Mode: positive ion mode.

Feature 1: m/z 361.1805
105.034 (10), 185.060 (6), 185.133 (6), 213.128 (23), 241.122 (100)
Likely formula C24H24O3 ([M+H]+, ion C24H25O3+). This ion alone may not settle the call. Confidence 0.71. Retention 12.1 min.
Assigned peaks: 105.034 C7H5O+ | 185.060 C12H9O2+ | 185.133 C14H17+ | 213.128 C15H17O+ | 241.122 C16H17O2+

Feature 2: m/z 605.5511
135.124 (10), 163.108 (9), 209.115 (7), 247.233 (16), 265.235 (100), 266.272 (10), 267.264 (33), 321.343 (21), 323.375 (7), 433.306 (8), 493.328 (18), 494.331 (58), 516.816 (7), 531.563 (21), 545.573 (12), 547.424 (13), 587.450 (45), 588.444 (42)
The ion is C39H73O4+. This scan alone may not settle the call. Retention 12.3 min.

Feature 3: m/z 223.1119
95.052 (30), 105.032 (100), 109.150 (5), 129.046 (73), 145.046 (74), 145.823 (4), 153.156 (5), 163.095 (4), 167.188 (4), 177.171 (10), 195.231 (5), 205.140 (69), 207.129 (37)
The ion is C16H15O+. This scan alone may not settle the call. Much of the strong signal is not assigned to this ion. Retention 12.3 min.

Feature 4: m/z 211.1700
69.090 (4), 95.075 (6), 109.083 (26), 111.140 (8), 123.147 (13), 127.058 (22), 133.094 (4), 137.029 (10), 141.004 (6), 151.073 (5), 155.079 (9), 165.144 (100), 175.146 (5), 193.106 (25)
The ion is C13H23O2+. This scan alone may not settle the call. Much of the strong signal is not assigned to this ion. Retention 12.4 min.

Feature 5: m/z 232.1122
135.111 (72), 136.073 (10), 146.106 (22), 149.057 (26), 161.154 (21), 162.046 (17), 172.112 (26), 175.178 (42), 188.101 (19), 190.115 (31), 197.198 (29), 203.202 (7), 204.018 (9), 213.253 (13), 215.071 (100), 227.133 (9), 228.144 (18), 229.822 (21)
No confident formula. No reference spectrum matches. Retention 12.4 min.

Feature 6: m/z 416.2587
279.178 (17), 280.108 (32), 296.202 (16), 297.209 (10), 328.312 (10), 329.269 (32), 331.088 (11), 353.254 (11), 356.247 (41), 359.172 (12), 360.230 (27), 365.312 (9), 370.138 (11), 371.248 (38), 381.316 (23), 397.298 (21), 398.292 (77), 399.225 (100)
Tentative composition C28H34NO2+. This scan alone may not settle the call. Much of the strong signal is not assigned to this ion. Retention 12.4 min.

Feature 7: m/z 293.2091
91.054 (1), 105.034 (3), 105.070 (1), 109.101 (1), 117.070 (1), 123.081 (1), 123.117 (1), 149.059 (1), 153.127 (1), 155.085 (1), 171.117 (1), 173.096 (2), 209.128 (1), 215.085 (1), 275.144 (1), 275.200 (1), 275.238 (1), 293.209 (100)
Low-mass fragments fit 123.117 C9H15+, 109.101 C8H13+, 105.070 C8H9+, 91.054 C7H7+. Often a marker: 91.054 (benzyl or tropylium); isomers are possible. No confident formula. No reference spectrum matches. Retention 12.4 min.

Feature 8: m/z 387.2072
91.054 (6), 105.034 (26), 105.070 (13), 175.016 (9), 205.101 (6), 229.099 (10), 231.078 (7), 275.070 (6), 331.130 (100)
Low-mass fragments fit 105.070 C8H9+, 91.054 C7H7+. No confident formula. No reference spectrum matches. Retention 12.5 min.

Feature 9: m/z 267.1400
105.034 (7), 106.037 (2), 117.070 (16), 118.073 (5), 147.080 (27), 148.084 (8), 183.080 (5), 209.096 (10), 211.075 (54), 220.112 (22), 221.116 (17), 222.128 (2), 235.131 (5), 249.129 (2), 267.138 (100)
Tentative composition C18H19O2+. Confidence 0.69. Retention 12.6 min.
Assigned peaks: 105.034 C7H5O+ | 117.070 C9H9+ | 147.080 C10H11O+ | 183.080 C13H11O+ loss of C5H8O | 209.096 C15H13O+ loss of C3H6O | 211.075 C14H11O2+ loss of C4H8 | 249.129 C18H17O+ loss of H2O | 267.138 C18H19O2+ precursor

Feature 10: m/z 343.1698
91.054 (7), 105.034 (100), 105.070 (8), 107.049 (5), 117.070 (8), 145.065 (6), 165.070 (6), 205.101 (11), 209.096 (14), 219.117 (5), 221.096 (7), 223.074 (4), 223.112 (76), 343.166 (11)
Likely formula C24H22O2 ([M+H]+, ion C24H23O2+). Confidence 0.74. Retention 12.6 min.
Assigned peaks: 91.054 C7H7+ | 105.034 C7H5O+ | 105.070 C8H9+ | 107.049 C7H7O+ | 117.070 C9H9+ | 145.065 C10H9O+ | 165.070 C13H9+ | 205.101 C16H13+ | 209.096 C15H13O+ | 219.117 C17H15+ | 221.096 C16H13O+ | 223.074 C15H11O2+ | 223.112 C16H15O+ | 343.166 C24H23O2+ precursor
Candidates for C24H22O2 [M+H]+, with the chance of each: 1,3,6-triphenylhexane-1,6-dione, O=C(CCC(CC(=O)c1ccccc1)c1ccccc1)c1ccccc1, p=0.09 | O=C(CC(C(=O)CCc1ccccc1)c1ccccc1)c1ccccc1 (in silico), p=0.05 | something else, p=0.86

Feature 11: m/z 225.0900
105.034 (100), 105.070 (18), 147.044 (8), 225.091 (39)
[M+H]+ of C15H12O2, probably Dibenzoylmethane, O=C(CC(=O)c1ccccc1)c1ccccc1. Confidence 0.75. Retention 12.6 min.
Assigned peaks: 105.034 C7H5O+ benzoyl | 105.070 C8H9+ | 147.044 C9H7O2+ from *C(=O)CC(=O)c1ccccc1 | 225.091 C15H13O2+ precursor
Candidates for C15H12O2 [M+H]+, with the chance of each: Dibenzoylmethane, O=C(CC(=O)c1ccccc1)c1ccccc1, p=0.75 | something else, p=0.25

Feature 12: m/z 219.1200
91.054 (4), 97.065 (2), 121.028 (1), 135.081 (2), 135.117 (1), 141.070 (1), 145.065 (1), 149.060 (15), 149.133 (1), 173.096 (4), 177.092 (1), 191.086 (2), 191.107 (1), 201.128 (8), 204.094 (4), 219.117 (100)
Low-mass fragments fit 91.054 C7H7+. Often a marker: 91.054 (benzyl or tropylium); isomers are possible. No confident formula. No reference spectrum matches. Retention 12.7 min.

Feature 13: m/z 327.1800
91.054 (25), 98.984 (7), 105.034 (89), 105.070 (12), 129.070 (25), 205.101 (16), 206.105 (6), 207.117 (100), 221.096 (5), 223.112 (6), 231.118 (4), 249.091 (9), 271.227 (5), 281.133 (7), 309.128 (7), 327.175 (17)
Low-mass fragments fit 105.070 C8H9+, 91.054 C7H7+. Often a marker: 91.054 (benzyl or tropylium); isomers are possible. Ranked ion formulas (unconfirmed): C17H27O6+ (60% of fragment height). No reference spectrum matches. Retention 12.7 min.

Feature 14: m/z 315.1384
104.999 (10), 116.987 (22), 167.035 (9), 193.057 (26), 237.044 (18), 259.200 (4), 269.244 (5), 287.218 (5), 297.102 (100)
The ion is C22H19O2+. This scan alone may not settle the call. Much of the strong signal is not assigned to this ion. Retention 12.8 min.

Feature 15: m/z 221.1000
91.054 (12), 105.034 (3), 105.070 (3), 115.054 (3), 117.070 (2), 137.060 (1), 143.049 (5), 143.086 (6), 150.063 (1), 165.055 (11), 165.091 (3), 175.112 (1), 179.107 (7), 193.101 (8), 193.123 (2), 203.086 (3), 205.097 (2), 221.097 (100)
Low-mass fragments fit 143.086 C11H11+, 117.070 C9H9+, 115.054 C9H7+, 105.070 C8H9+, 91.054 C7H7+. Often a marker: 91.054 (benzyl or tropylium); isomers are possible. No confident formula. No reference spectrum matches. Retention 12.8 min.

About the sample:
Organism: Homo sapiens
Mass spectrometer: LTQ Orbitrap Velos
Run details: extract: MPLEx chloroform/methanol, lipid phase; material: primary human airway epithelial cells; treatment: icMERS-CoV infection; method: lipidomics, positive mode, LC-MS/MS, LTQ Orbitrap Velos; time: 36 h
Data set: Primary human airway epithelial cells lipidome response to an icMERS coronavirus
